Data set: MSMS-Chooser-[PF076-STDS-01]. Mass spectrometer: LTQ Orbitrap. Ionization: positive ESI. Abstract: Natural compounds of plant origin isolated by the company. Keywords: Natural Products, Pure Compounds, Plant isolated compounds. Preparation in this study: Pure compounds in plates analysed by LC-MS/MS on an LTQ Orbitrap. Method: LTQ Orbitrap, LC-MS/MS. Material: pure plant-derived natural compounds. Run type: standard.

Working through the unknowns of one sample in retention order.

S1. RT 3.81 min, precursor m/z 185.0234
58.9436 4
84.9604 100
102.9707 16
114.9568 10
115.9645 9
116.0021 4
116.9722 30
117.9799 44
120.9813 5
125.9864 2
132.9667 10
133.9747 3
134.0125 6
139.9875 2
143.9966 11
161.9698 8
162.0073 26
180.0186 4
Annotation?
Likely inorganic or metal-containing ion. Confidence 0.80.

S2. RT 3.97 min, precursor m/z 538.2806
69.0708 14 C5H9+
103.0547 6 C8H7+
131.0493 73 C9H7O+
189.0921 6 C12H13O2+
192.1021 3
197.1332 8 C15H17+
202.0866 3
225.1277 25 C16H17O+
234.1118 7 C13H16NO3+
252.1232 9 C13H18NO4+
258.1483 4
265.1224 4
267.1385 11 C18H19O2+
286.1434 9 C17H20NO3+
288.1244 5 C16H18NO4+
304.1552 21 C17H22NO4+
326.1729 4
382.1656 22 C22H24NO5+ (loss of C9H16O2)
409.3737 4
416.1852 9
419.1821 6
432.2112 4
434.1985 7 C26H28NO5+ (loss of C5H12O2)
450.2275 5 C27H32NO5+ (loss of C4H8O2)
452.2065 100 C26H30NO6+ (loss of C5H10O)
470.2178 14 C26H32NO7+ (loss of C5H8)
502.2581 5 C31H36NO5+ (loss of 2 H2O)
520.2698 12 C31H38NO6+ (loss of H2O)
Best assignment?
Ion formula probably C31H40NO7+. Confidence 0.54.

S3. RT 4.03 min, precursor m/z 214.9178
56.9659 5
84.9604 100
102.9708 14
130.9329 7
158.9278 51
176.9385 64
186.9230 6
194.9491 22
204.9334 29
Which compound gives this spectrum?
Likely inorganic or metal-containing ion. Confidence 0.80.
